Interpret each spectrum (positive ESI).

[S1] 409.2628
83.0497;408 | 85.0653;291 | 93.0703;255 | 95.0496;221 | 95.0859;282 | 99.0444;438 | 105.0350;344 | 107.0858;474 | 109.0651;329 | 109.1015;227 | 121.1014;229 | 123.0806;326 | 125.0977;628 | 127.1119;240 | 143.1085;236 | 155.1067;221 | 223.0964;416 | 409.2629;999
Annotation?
By mass alone: 155.1067 C9H15O2+, 127.1119 C8H15O+, 123.0806 C8H11O+, 121.1014 C9H13+, 109.1015 C8H13+, 109.0651 C7H9O+, 107.0858 C8H11+, 99.0444 C5H7O2+, 95.0859 C7H11+, 95.0496 C6H7O+, 93.0703 C7H9+, 85.0653 C5H9O+, 83.0497 C5H7O+. Eluted at 236 s.

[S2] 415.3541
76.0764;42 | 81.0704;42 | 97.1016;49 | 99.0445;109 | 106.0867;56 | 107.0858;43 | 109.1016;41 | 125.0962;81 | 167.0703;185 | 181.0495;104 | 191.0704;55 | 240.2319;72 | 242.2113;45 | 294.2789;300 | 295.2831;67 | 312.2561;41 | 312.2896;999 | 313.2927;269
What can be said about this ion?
Likely formula C23H46N2O4 ([M+H]+, ion C23H47N2O4+). Eluted at 249 s.
Assigned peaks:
m/z 312.2896 C19H38NO2+
m/z 294.2789 C19H36NO+
m/z 242.2113 C14H28NO2+
m/z 240.2319 C15H30NO+
m/z 167.0703 C9H11O3+
m/z 125.0962 C8H13O+
m/z 109.1016 C8H13+
m/z 107.0858 C8H11+
m/z 106.0867 C4H12NO2+
m/z 99.0445 C5H7O2+
m/z 97.1016 C7H13+
m/z 81.0704 C6H9+
m/z 76.0764 C3H10NO+

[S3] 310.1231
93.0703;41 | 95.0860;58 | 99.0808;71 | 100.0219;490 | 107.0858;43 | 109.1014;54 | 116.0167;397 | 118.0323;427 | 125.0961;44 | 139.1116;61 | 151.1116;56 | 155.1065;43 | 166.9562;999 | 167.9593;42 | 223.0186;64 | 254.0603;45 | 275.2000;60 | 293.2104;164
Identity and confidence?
By mass alone: 151.1116 C10H15O+, 139.1116 C9H15O+, 109.1014 C8H13+, 99.0808 C6H11O+, 95.0860 C7H11+. Eluted at 251 s.

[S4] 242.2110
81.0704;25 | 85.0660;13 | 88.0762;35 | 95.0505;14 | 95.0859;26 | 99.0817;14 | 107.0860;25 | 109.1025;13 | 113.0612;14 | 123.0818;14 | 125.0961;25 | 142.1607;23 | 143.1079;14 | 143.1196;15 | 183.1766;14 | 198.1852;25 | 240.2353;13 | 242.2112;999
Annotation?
Tentative composition C14H28NO2+. Eluted at 251 s.

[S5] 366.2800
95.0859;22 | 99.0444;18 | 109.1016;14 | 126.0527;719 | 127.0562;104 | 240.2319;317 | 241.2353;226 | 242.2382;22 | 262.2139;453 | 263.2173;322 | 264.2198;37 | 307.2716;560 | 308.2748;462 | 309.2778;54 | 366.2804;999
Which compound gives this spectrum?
[M+Na]+ of C19H38N2O3; a weak lead is Lauramidopropyl betaine, CCCCCCCCCCCC(=O)NCCC[N+](C)(C)CC(=O)[O-] or something close to it. The selected precursor is its M+1 isotope peak. Eluted at 262 s.

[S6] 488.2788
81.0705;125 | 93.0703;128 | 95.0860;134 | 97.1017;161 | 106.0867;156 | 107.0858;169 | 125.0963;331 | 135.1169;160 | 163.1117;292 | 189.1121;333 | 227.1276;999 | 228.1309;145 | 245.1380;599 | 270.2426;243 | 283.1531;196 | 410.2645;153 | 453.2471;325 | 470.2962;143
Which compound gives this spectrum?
By mass alone: 163.1117 C11H15O+, 135.1169 C10H15+, 125.0963 C8H13O+, 107.0858 C8H11+, 106.0867 C4H12NO2+, 97.1017 C7H13+, 95.0860 C7H11+, 93.0703 C7H9+, 81.0705 C6H9+. Formula candidates: C23H42N3O6S+ (score 0.21, explains 86%). Eluted at 265 s.

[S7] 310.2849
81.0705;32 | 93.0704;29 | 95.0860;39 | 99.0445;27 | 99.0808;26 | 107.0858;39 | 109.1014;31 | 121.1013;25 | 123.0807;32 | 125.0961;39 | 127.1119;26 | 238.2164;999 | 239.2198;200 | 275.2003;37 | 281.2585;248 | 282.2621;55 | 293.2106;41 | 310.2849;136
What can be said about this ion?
Tentative composition C18H36N3O+. Another ion of the same compound would help confirm this. Eluted at 266 s.
Assigned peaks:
m/z 310.2849 C18H36N3O+ (precursor)
m/z 281.2585 C17H33N2O+
m/z 238.2164 C15H28NO+

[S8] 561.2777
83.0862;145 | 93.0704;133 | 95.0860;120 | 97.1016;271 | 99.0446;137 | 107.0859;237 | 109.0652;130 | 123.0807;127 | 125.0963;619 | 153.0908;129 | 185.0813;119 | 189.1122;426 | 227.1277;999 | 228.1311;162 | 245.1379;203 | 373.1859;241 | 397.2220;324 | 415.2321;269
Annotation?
By mass alone: 125.0963 C8H13O+, 123.0807 C8H11O+, 109.0652 C7H9O+, 107.0859 C8H11+, 99.0446 C5H7O2+, 97.1016 C7H13+, 95.0860 C7H11+, 93.0704 C7H9+, 83.0862 C6H11+. Eluted at 268 s.

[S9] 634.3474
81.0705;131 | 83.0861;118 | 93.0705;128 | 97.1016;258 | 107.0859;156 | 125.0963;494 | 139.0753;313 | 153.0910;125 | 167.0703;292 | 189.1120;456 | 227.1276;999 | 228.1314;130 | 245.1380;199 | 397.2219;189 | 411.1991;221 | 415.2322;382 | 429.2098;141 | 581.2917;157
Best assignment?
By mass alone: 125.0963 C8H13O+, 107.0859 C8H11+, 97.1016 C7H13+, 93.0705 C7H9+, 83.0861 C6H11+, 81.0705 C6H9+. Eluted at 269 s.

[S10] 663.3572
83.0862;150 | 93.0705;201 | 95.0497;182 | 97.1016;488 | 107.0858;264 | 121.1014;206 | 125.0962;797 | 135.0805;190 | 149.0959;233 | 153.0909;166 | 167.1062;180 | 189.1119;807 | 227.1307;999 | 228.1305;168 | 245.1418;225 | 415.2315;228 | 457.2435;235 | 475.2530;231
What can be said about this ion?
Likely formula C32H54O14 ([M+H]+, ion C32H55O14+). Eluted at 270 s.
Assigned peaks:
m/z 475.2530 C23H39O10+
m/z 457.2435 C23H37O9+
m/z 415.2315 C21H35O8+
m/z 189.1119 C9H17O4+
m/z 167.1062 C10H15O2+
m/z 153.0909 C9H13O2+
m/z 149.0959 C10H13O+
m/z 135.0805 C9H11O+
m/z 125.0962 C8H13O+
m/z 121.1014 C9H13+
m/z 107.0858 C8H11+
m/z 97.1016 C7H13+
m/z 95.0497 C6H7O+
m/z 93.0705 C7H9+
m/z 83.0862 C6H11+

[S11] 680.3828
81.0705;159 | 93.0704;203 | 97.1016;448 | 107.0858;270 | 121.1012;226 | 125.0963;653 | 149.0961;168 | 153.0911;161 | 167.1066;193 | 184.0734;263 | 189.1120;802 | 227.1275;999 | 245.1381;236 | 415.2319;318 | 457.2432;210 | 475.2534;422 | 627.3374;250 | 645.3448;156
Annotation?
Tentative composition C32H58NO14+. Eluted at 270 s.
Assigned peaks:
m/z 627.3374 C32H51O12+
m/z 475.2534 C23H39O10+
m/z 457.2432 C23H37O9+
m/z 415.2319 C21H35O8+
m/z 245.1381 C12H21O5+
m/z 227.1275 C12H19O4+
m/z 189.1120 C9H17O4+
m/z 184.0734 C9H12O4+•
m/z 167.1066 C10H15O2+
m/z 153.0911 C9H13O2+
m/z 149.0961 C10H13O+
m/z 125.0963 C8H13O+
m/z 121.1012 C9H13+
m/z 107.0858 C8H11+
m/z 97.1016 C7H13+
m/z 93.0704 C7H9+
m/z 81.0705 C6H9+

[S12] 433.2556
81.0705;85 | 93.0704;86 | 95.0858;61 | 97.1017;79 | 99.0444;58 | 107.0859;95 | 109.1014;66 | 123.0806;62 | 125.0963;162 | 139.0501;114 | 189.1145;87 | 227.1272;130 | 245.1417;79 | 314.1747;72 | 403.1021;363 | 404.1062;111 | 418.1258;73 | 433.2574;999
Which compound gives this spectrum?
Tentative composition C23H38NaO6+. Another ion of the same compound would help confirm this. Eluted at 270 s.

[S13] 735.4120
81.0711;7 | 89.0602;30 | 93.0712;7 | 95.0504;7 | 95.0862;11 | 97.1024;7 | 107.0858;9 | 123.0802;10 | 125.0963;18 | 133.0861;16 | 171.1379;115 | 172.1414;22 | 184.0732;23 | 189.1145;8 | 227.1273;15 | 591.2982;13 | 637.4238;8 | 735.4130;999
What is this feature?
Tentative composition C34H64NaO15+. Another ion of the same compound would help confirm this. Eluted at 276 s.
Assigned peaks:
m/z 735.4130 C34H64NaO15+ (precursor)
m/z 591.2982 C26H48NaO13+
m/z 227.1273 C12H19O4+
m/z 184.0732 C9H12O4+•
m/z 171.1379 C10H19O2+
m/z 133.0861 C6H13O3+
m/z 125.0963 C8H13O+
m/z 123.0802 C8H11O+
m/z 107.0858 C8H11+
m/z 95.0862 C7H11+
m/z 89.0602 C4H9O2+

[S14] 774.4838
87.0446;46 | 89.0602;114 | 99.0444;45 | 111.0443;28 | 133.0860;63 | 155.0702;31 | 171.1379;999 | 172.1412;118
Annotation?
[M+NH4]+ of C36H68O16; best candidate, uncertain: CCCCCCCC(=O)OCCOCCOCCOCCOCCOCCOCCOCCOCCOCCOCCOC(=O)CCCCC(=O)O. Eluted at 276 s.
Candidates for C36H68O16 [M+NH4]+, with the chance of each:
CCCCCCCC(=O)OCCOCCOCCOCCOCCOCCOCCOCCOCCOCCOCCOC(=O)CCCCC(=O)O 68%
something else 32%
Assigned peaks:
m/z 171.1379 C10H19O2+
m/z 133.0860 C6H13O3+
m/z 99.0444 C5H7O2+
m/z 89.0602 C4H9O2+
m/z 87.0446 C4H7O2+

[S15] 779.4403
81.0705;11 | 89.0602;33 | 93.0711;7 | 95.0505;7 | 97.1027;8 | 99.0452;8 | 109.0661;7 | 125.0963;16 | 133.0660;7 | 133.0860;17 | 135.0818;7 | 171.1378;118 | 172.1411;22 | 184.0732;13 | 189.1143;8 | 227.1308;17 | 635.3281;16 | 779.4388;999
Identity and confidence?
[M+Na]+ of C36H68O16; best candidate, uncertain: CCCCCCCC(=O)OCCOCCOCCOCCOCCOCCOCCOCCOCCOCCOCCOC(=O)CCCCC(=O)O. Another ion of the same compound would help confirm this. Eluted at 276 s.
Assigned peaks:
m/z 779.4388 C36H68NaO16+ (precursor)
m/z 184.0732 C9H12O4+•
m/z 171.1378 C10H19O2+
m/z 133.0860 C6H13O3+
m/z 125.0963 C8H13O+
m/z 89.0602 C4H9O2+
m/z 81.0705 C6H9+

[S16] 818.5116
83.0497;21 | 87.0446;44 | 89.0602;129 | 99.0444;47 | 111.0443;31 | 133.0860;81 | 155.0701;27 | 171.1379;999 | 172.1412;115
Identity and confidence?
Likely formula C38H72O17 ([M+NH4]+, ion C38H76NO17+). Eluted at 277 s.
Candidates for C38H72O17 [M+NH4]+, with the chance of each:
CCCCCCCC(=O)OCCOCCOCCOCCOCCOCCOCCOCCOCCOCCOCCOCCOC(=O)CCCCC(=O)O 50%
CCCCC(CC)C(=O)OCCOCCOCCOCCOCCOCCOCCOCCOCCOCCOCCOCCOC(=O)CCCCC(=O)O 4%
something else 46%
Assigned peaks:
m/z 171.1379 C10H19O2+
m/z 133.0860 C6H13O3+
m/z 99.0444 C5H7O2+
m/z 89.0602 C4H9O2+
m/z 87.0446 C4H7O2+

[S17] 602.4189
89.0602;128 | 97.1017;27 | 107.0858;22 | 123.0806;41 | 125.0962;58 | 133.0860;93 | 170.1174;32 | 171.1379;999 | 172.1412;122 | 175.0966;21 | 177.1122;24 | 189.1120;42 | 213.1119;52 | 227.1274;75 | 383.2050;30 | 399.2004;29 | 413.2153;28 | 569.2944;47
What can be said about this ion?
By mass alone: 171.1379 C10H19O2+, 133.0860 C6H13O3+, 125.0962 C8H13O+, 89.0602 C4H9O2+. Formula candidates: C39H56NO4+ (score 0.09, explains 78%). Eluted at 277 s.

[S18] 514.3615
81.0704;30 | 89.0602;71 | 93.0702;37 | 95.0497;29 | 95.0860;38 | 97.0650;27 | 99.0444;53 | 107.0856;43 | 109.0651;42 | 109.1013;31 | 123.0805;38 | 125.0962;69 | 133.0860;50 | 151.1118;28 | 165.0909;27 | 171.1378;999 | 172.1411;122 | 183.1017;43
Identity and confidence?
By mass alone: 171.1378 C10H19O2+, 133.0860 C6H13O3+, 125.0962 C8H13O+, 99.0444 C5H7O2+, 89.0602 C4H9O2+. Formula candidates: C28H49N3NaO4+ (score 0.23, explains 93%). Eluted at 278 s.

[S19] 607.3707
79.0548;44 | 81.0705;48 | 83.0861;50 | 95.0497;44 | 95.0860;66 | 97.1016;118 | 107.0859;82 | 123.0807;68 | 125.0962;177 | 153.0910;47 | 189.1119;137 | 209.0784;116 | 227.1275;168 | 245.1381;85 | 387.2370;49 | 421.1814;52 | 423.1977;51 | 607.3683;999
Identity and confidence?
By mass alone: 125.0962 C8H13O+, 123.0807 C8H11O+, 107.0859 C8H11+, 97.1016 C7H13+, 95.0860 C7H11+, 95.0497 C6H7O+, 83.0861 C6H11+, 81.0705 C6H9+, 79.0548 C6H7+. Eluted at 279 s.

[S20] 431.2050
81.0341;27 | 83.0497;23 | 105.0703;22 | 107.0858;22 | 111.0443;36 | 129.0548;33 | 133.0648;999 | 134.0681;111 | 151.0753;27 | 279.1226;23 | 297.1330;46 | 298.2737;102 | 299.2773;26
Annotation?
Formula candidates: C24H31O7+ (score 0.13, explains 76%). Eluted at 280 s.

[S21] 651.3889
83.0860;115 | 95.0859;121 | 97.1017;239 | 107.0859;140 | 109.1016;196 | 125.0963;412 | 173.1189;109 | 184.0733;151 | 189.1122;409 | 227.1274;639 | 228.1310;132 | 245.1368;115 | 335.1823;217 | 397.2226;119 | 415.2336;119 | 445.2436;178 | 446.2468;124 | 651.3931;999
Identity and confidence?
By mass alone: 125.0963 C8H13O+, 109.1016 C8H13+, 107.0859 C8H11+, 97.1017 C7H13+, 95.0859 C7H11+, 83.0860 C6H11+. Eluted at 281 s.

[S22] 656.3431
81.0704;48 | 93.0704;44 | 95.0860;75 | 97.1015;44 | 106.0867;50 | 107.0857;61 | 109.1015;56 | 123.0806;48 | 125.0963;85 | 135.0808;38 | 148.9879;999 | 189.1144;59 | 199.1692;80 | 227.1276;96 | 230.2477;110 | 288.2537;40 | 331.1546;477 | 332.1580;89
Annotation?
By mass alone: 125.0963 C8H13O+, 109.1015 C8H13+, 107.0857 C8H11+, 106.0867 C4H12NO2+, 95.0860 C7H11+. Eluted at 290 s.

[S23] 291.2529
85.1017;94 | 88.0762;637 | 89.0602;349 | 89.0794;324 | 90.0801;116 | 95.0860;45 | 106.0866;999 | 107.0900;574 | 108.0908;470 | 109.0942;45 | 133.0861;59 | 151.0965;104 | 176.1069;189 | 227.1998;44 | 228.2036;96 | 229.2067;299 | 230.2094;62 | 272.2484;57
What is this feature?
Tentative composition C16H35O4+. This scan alone may not settle the call. Some main peaks are unassigned, so the spectrum may be mixed. Eluted at 290 s.

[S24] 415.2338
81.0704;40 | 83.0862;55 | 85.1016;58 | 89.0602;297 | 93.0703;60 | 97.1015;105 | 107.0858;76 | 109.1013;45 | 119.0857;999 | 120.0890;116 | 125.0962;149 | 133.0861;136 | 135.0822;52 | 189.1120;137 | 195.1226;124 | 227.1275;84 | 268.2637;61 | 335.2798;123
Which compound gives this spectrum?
Tentative composition C21H35O8+. This scan alone may not settle the call. Eluted at 291 s.
Assigned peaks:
m/z 227.1275 C12H19O4+
m/z 195.1226 C8H19O5+
m/z 189.1120 C9H17O4+
m/z 133.0861 C6H13O3+
m/z 125.0962 C8H13O+
m/z 119.0857 C9H11+
m/z 109.1013 C8H13+
m/z 107.0858 C8H11+
m/z 97.1015 C7H13+
m/z 93.0703 C7H9+
m/z 89.0602 C4H9O2+
m/z 85.1016 C6H13+
m/z 83.0862 C6H11+
m/z 81.0704 C6H9+

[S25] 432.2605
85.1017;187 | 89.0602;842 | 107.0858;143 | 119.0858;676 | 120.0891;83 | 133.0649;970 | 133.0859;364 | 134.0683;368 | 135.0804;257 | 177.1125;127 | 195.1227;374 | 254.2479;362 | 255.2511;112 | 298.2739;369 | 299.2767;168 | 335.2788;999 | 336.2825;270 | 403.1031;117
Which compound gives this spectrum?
By mass alone: 135.0804 C9H11O+, 133.0859 C6H13O3+, 119.0858 C9H11+, 107.0858 C8H11+, 89.0602 C4H9O2+, 85.1017 C6H13+. Eluted at 291 s.

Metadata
Species: Homo sapiens
Instrument: Q Exactive
Preparation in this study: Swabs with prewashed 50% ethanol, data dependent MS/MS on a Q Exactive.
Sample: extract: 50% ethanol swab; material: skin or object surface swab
Dataset: MS Group 4 Person 4.1 through 4.4
Accession: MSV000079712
